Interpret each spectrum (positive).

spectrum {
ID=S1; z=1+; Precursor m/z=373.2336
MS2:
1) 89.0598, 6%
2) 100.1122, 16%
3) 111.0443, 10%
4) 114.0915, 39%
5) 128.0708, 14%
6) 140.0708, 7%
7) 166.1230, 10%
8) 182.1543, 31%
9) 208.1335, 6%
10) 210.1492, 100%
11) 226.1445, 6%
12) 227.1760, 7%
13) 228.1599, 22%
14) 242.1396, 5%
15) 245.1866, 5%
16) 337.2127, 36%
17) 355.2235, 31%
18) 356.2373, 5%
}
[M+H]+ of C18H32N2O6; a weak lead is O=C(O)CCCCC(=O)NCCCCCCNC(=O)CCCCC(=O)O or something close to it. (p = 0.51). RT = 4.3 min.
Chance of each structure for C18H32N2O6 [M+H]+: O=C(O)CCCCC(=O)NCCCCCCNC(=O)CCCCC(=O)O, p=0.25 | other, p=0.75
Peak assignments: 355.2235: C18H31N2O5+ (H2O lost) | 337.2127: C18H29N2O4+ (2 H2O lost) | 245.1866: C12H25N2O3+ | 242.1396: C12H20NO4+ | 228.1599: C12H22NO3+ | 227.1760: C12H23N2O2+ | 226.1445: C12H20NO3+ | 210.1492: C12H20NO2+ | 208.1335: C12H18NO2+ | 182.1543: C11H20NO+ | 166.1230: C10H16NO+ | 140.0708: C7H10NO2+ | 128.0708: C6H10NO2+ | 114.0915: C6H12NO+ | 111.0443: C6H7O2+ | 100.1122: C6H14N+ | 89.0598: C4H9O2+

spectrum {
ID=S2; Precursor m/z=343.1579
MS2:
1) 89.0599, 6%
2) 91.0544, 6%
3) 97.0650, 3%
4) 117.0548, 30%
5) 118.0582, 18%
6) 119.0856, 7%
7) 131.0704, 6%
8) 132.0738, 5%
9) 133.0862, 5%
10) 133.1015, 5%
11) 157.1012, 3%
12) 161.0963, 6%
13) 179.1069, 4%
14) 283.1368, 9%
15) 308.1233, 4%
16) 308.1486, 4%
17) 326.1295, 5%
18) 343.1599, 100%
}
Likely formula C16H20O7 ([M+NH4]+, ion C16H24NO7+). The selected precursor is its M+1 isotope peak. (p = 0.83). RT = 4.2 min

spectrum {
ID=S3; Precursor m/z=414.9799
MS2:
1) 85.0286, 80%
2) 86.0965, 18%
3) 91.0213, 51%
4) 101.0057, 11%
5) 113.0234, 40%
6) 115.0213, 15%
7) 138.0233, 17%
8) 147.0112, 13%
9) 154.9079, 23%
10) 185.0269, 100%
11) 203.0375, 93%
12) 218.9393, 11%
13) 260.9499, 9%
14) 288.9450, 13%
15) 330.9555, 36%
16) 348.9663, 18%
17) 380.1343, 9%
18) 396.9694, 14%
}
Precursor loses H2O to 396.9694. Fragments with one fitting formula: 113.0234 C5H5O3+, 86.0965 C5H12N+, 85.0286 C4H5O2+. Possible markers: 86.0965 (leucine or isoleucine immonium). No formula scored well. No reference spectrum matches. RT = 4.3 min

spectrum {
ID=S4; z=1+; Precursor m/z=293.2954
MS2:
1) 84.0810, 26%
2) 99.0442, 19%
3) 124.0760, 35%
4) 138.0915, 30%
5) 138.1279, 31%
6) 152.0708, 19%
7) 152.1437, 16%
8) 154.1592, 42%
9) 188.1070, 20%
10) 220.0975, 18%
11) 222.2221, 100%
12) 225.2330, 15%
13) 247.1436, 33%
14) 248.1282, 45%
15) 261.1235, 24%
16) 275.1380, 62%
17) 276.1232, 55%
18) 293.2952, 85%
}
Best ion formula, uncertain: C19H37N2+. This scan alone may not settle the call. RT = 4.3 min

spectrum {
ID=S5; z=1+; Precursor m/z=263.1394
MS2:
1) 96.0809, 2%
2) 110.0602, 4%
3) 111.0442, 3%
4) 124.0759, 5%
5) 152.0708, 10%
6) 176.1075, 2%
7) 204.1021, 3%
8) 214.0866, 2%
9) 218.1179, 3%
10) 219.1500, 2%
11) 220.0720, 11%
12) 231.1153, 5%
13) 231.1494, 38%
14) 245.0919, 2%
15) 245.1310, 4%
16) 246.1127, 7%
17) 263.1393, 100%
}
Best ion formula, uncertain: C14H19N2O3+. RT = 4.4 min

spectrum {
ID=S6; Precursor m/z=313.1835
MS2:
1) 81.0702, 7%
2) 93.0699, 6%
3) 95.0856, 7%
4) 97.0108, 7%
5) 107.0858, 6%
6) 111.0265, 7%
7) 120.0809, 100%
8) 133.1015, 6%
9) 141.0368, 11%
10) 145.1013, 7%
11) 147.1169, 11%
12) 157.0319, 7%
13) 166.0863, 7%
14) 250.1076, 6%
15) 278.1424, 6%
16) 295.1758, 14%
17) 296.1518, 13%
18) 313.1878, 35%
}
Fragments with one fitting formula: 147.1169 C11H15+, 107.0858 C8H11+, 95.0856 C7H11+, 93.0699 C7H9+, 81.0702 C6H9+. No formula scored well. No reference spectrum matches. RT = 4.2 min

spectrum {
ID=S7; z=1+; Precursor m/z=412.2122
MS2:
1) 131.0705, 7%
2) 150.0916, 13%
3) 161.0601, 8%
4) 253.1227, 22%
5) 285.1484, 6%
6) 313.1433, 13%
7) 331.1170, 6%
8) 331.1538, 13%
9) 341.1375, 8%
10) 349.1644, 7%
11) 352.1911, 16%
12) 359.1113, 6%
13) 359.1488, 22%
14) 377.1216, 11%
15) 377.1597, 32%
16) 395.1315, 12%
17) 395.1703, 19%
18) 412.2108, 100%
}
Best ion formula, uncertain: C24H30NO5+. (p = 0.88). RT = 4.4 min.
Peak assignments: 412.2108: C24H30NO5+ (precursor) | 352.1911: C22H26NO3+ (C2H4O2 lost) | 331.1538: C19H23O5+ (C5H7N lost) | 313.1433: C19H21O4+ (C5H9NO lost) | 285.1484: C18H21O3+ | 253.1227: C17H17O2+ | 161.0601: C10H9O2+ | 150.0916: C9H12NO+ | 131.0705: C6H11O3+

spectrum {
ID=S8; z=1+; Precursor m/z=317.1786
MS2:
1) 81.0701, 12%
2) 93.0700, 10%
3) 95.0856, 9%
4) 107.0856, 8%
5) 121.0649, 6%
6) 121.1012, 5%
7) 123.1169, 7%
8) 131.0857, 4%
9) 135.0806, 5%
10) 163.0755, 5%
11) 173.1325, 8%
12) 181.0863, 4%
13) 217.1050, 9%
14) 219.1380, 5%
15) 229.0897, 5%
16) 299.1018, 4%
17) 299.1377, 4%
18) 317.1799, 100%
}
Best ion formula, uncertain: C16H29O4S+. Another ion of the same compound would help confirm this. (p = 0.51). RT = 4.1 min.
Peak assignments: 317.1799: C16H29O4S+ (precursor) | 229.0897: C11H17O3S+ (C5H12O lost) | 219.1380: C14H19O2+ (C2H10O2S lost) | 217.1050: C14H17S+ | 181.0863: C10H13O3+ | 173.1325: C13H17+ | 163.0755: C10H11O2+ | 135.0806: C9H11O+ | 131.0857: C10H11+ | 123.1169: C9H15+ | 121.0649: C8H9O+ | 107.0856: C8H11+ | 95.0856: C7H11+ | 93.0700: C7H9+ | 81.0701: C6H9+

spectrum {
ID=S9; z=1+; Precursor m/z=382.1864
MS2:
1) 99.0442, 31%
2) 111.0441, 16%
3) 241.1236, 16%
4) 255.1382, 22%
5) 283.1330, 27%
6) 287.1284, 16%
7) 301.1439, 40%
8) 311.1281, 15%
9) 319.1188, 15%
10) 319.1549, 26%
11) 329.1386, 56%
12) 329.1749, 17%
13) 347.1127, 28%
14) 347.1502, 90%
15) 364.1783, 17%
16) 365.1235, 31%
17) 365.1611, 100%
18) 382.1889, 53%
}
Precursor loses NH3 to 365.1611, H2O + NH3 to 347.1502. Fragments with one fitting formula: 111.0441 C6H7O2+, 99.0442 C5H7O2+. No formula scored well. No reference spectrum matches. RT = 4.1 min

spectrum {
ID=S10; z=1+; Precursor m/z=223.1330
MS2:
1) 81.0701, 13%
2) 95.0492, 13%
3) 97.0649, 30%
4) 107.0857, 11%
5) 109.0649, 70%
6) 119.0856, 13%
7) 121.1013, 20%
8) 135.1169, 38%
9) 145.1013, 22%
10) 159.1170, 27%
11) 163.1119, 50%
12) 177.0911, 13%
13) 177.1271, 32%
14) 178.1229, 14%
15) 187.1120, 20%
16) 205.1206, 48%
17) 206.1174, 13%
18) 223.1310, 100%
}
Precursor loses 2 H2O to 187.1120, CH2O2 to 177.1271, C2H4O2 to 163.1119, CH2O2 + H2O to 159.1170. Fragments with one fitting formula: 163.1119 C11H15O+, 159.1170 C12H15+, 135.1169 C10H15+, 119.0856 C9H11+, 109.0649 C7H9O+, 107.0857 C8H11+, 97.0649 C6H9O+, 95.0492 C6H7O+, 81.0701 C6H9+. No formula scored well. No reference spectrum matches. RT = 4.2 min

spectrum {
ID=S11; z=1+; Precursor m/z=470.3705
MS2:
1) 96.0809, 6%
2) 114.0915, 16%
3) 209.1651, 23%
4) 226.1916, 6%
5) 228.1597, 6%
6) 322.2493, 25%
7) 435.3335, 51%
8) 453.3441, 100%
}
Tentatively O=C1CCCCCNC(=O)CCCCCNC(=O)CCCCCNC(=O)CCCCCN1 (C24H44N4O4, [M+NH4]+). Class: Lactams. (p = 0.63). RT = 4.2 min.
Chance of each structure for C24H44N4O4 [M+NH4]+: O=C1CCCCCNC(=O)CCCCCNC(=O)CCCCCNC(=O)CCCCCN1, p=0.63 | other, p=0.37
Peak assignments: 453.3441: C24H45N4O4+ (NH3 lost) | 435.3335: C24H43N4O3+ (H2O + NH3 lost) | 322.2493: C18H32N3O2+ | 228.1597: C12H22NO3+ | 226.1916: C12H24N3O+ | 209.1651: C12H21N2O+ | 114.0915: C6H12NO+ | 96.0809: C6H10N+

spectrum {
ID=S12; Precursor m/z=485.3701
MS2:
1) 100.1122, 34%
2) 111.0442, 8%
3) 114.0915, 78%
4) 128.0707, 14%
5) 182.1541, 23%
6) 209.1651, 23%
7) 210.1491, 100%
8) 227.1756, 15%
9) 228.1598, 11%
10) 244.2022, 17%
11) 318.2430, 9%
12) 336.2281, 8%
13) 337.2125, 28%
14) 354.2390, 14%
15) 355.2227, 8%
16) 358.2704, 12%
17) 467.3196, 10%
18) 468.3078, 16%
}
Likely formula C25H48N4O5 ([M+H]+, ion C25H49N4O5+). This scan alone may not settle the call. (p = 0.87). RT = 4.3 min.
Peak assignments: 358.2704: C18H36N3O4+ | 355.2227: C18H31N2O5+ | 354.2390: C18H32N3O4+ | 244.2022: C12H26N3O2+ | 228.1598: C12H22NO3+ | 227.1756: C12H23N2O2+ | 210.1491: C12H20NO2+ | 209.1651: C12H21N2O+ | 182.1541: C11H20NO+ | 128.0707: C6H10NO2+ | 114.0915: C6H12NO+ | 111.0442: C6H7O2+ | 100.1122: C6H14N+

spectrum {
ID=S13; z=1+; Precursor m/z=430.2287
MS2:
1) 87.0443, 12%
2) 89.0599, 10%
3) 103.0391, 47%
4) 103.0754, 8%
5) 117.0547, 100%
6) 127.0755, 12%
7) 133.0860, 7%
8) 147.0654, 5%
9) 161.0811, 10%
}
Likely COC(=O)COCCOCCOCCOCCOCCOCCOCC(=O)O (C17H32O11, [M+NH4]+). Class: Carboxylic acids and derivatives. (p = 0.74). RT = 4.4 min.
Chance of each structure for C17H32O11 [M+NH4]+: COC(=O)COCCOCCOCCOCCOCCOCCOCC(=O)O, p=0.74 | other, p=0.26
Peak assignments: 161.0811: C7H13O4+ (piece *CCOCCOCC(=O)OC) | 147.0654: C6H11O4+ | 127.0755: C7H11O2+ | 117.0547: C5H9O3+ (piece *CCOCC(=O)OC) | 103.0754: C5H11O2+ | 103.0391: C4H7O3+ | 89.0599: C4H9O2+ | 87.0443: C4H7O2+

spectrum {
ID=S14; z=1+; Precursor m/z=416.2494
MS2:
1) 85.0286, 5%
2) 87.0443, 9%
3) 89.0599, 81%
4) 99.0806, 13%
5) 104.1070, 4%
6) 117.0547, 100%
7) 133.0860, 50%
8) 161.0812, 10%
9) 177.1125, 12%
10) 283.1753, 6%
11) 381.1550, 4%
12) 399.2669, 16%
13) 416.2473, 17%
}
[M+NH4]+ of C17H34O10; a weak lead is COC(=O)COCCOCCOCCOCCOCCOCCOCCO or something close to it. Class: Carboxylic acids and derivatives. (p = 0.52). RT = 4.3 min.
Chance of each structure for C17H34O10 [M+NH4]+: COC(=O)COCCOCCOCCOCCOCCOCCOCCO, p=0.38 | other, p=0.62
Peak assignments: 416.2473: C17H38NO10+ (precursor) | 283.1753: C12H27O7+ | 177.1125: C8H17O4+ | 161.0812: C7H13O4+ | 117.0547: C5H9O3+ | 99.0806: C6H11O+ | 89.0599: C4H9O2+ | 87.0443: C4H7O2+ | 85.0286: C4H5O2+

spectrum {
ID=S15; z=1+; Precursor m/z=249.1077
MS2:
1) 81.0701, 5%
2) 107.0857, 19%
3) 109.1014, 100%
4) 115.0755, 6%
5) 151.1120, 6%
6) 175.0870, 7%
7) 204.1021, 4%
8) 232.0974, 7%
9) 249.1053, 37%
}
Fragments with one fitting formula: 115.0755 C6H11O2+, 109.1014 C8H13+, 107.0857 C8H11+. No formula scored well. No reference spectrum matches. RT = 4.4 min

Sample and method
Source given for the study: Ocean Environmental Samples
Instrument: Q Exactive
Method: Q Exactive
Project: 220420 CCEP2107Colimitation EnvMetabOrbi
